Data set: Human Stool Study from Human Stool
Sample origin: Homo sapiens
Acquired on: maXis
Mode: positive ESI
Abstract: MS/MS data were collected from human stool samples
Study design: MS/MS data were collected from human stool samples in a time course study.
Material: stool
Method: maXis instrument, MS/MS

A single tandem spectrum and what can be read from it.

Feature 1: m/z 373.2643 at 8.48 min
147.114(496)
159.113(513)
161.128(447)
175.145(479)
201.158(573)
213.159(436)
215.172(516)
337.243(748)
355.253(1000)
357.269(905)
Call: Mass differences fit H2O to 355.253, 2 H2O to 337.243.
